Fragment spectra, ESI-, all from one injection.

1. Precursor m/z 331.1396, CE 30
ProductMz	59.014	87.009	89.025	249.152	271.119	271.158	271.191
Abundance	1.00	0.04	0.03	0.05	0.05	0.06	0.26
label	C2H3O2-	C3H3O3-	-	-	C13H19O6-	-	-
Annotation?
Ion formula probably C15H23O8-. (p = 0.71) The spectrum may be mixed. Eluted at 0.8 min.

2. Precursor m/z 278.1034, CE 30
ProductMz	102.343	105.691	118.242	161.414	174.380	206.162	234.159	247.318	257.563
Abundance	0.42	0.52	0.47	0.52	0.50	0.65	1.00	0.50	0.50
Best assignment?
Ion formula probably C14H16NO5-. This scan alone may not settle the call. Some main peaks are unassigned, so the spectrum may be mixed. The spectrum may be mixed. Eluted at 0.9 min.

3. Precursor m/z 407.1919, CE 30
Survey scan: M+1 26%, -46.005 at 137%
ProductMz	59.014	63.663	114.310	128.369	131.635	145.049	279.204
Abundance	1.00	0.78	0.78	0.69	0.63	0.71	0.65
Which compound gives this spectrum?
The ion is C18H31O10-. This ion alone may not settle the call. Some main peaks are unassigned, so the spectrum may be mixed. Eluted at 0.9 min.

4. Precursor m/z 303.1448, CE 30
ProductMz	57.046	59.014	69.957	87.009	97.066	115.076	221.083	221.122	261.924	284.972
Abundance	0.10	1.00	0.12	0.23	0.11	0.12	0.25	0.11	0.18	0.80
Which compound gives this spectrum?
The ion is C14H23O7-. This scan alone may not settle the call. The spectrum may be mixed. Eluted at 0.9 min.

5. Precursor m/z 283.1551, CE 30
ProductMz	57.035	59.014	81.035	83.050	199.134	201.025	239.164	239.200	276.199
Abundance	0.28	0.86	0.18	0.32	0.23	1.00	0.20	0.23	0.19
label	C3H5O-	C2H3O2-	C5H5O-	C5H7O-	C11H19O3-	-	-	-	-
Identity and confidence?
Ion formula probably C15H23O5-. This scan alone may not settle the call. (p = 0.89) The spectrum may be mixed. Eluted at 0.9 min.

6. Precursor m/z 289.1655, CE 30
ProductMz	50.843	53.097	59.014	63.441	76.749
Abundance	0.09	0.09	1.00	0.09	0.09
label	-	-	C2H3O2-	-	-
Annotation?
The ion is C14H25O6-. This scan alone may not settle the call. (p = 0.97) The spectrum may be mixed. Eluted at 0.8 min.

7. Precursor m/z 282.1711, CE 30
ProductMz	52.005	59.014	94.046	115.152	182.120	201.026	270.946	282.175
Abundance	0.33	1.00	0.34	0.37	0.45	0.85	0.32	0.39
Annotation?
Ion formula probably C15H24NO4-. This scan alone may not settle the call. The spectrum may be mixed. Eluted at 0.9 min.

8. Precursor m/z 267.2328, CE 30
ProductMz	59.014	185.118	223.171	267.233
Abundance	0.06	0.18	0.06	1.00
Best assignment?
Ion formula probably C17H31O2-. This scan alone may not settle the call. The spectrum may be mixed. Eluted at 0.9 min.

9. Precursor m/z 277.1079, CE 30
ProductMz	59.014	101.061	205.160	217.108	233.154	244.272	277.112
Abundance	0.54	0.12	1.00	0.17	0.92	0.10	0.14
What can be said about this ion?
The ion is C15H17O5-. This scan alone may not settle the call. Some main peaks are unassigned, so the spectrum may be mixed. The spectrum may be mixed. Eluted at 0.8 min.

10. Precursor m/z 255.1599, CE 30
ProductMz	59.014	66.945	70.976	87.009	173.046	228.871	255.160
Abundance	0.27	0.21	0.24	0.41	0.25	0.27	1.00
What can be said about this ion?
Ion formula probably C14H23O4-. This scan alone may not settle the call. The spectrum may be mixed. Eluted at 0.8 min.

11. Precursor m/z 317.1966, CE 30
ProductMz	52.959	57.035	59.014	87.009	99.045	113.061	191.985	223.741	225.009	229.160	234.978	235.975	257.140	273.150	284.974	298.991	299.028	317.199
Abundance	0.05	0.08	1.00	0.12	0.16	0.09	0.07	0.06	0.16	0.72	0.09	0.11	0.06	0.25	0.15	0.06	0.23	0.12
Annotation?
Ion formula probably C16H29O6-. The spectrum may be mixed. Eluted at 0.9 min.

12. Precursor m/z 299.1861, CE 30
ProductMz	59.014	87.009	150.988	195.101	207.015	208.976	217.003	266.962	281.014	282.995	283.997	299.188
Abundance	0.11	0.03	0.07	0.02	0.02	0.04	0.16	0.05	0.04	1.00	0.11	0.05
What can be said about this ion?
The ion is C16H27O5-. This ion alone may not settle the call. The spectrum may be mixed. Eluted at 0.8 min.

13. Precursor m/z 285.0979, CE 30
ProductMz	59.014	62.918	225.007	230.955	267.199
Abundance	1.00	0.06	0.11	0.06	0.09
label	C2H3O2-	-	-	-	-
Annotation?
Ion formula probably C13H17O7-. (p = 0.84) The spectrum may be mixed. Eluted at 0.9 min.

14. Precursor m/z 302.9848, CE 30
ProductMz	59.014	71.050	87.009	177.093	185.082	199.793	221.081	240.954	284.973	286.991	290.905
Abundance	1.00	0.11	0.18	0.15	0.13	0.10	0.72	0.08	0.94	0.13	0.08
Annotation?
No annotation. The spectrum may be mixed. Eluted at 0.8 min.

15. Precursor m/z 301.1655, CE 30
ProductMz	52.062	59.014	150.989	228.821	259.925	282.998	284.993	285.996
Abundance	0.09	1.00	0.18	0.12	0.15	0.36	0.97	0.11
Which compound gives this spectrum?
Ion formula probably C15H25O6-. The spectrum may be mixed. Eluted at 0.8 min.

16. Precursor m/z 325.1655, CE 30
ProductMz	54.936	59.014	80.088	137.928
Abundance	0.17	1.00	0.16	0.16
label	-	C2H3O2-	-	-
What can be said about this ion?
Ion formula probably C17H25O6-. (p = 0.69) The spectrum may be mixed. Eluted at 0.9 min.

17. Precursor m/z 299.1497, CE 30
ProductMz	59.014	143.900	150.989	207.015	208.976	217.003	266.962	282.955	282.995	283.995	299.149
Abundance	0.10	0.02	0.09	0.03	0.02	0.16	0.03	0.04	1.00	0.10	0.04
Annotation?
Ion formula probably C15H23O6-. This ion alone may not settle the call. The spectrum may be mixed. Eluted at 0.9 min.

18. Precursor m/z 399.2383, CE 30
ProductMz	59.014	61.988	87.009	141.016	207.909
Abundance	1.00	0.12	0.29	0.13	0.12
label	C2H3O2-	-	C3H3O3-	-	-
What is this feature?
Ion formula probably C21H35O7-. (p = 0.66) The spectrum may be mixed. Eluted at 0.9 min.

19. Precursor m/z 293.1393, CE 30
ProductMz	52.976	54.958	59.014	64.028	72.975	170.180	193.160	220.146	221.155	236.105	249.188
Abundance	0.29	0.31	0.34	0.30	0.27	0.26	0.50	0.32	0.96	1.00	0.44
label	-	-	C2H3O2-	-	-	-	C13H21O-	C14H20O2-•	C14H21O2-	C13H16O4-•	-
What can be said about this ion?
Ion formula probably C16H21O5-. (p = 0.68) The spectrum may be mixed. Eluted at 0.9 min.

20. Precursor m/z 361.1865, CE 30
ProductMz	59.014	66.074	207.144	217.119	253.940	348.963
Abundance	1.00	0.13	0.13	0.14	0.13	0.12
label	C2H3O2-	-	-	-	-	-
Which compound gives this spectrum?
Ion formula probably C17H29O8-. (p = 0.59) The spectrum may be mixed. Eluted at 0.9 min.

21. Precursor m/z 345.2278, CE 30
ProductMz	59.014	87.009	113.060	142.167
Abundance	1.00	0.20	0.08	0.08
label	C2H3O2-	C3H3O3-	C6H9O2-	-
Identity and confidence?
Ion formula probably C18H33O6-. (p = 0.85) The spectrum may be mixed. Eluted at 0.9 min.

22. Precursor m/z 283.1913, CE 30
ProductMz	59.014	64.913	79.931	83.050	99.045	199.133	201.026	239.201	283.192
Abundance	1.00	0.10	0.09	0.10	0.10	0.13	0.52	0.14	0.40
label	C2H3O2-	-	-	C5H7O-	C5H7O2-	C11H19O3-	-	C15H27O2-	C16H27O4- (precursor)
What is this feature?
The ion is C16H27O4-. This scan alone may not settle the call. (p = 0.93) The spectrum may be mixed. Eluted at 0.8 min.

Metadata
Organism or sample type: Caenorhabditis elegans
Mass spectrometer: Thermo Orbitrap ID-X Tribrid
Preparation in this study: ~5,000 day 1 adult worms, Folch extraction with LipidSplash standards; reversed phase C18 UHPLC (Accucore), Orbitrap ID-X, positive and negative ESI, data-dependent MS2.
Genotype: osm-8(dr170) mutant
Method: negative mode lipidomics, C18
Material: whole worms (day 1 adults)
Medium: NGM plates with OP50, 51 mM NaCl
Time: day 1 adult
Project: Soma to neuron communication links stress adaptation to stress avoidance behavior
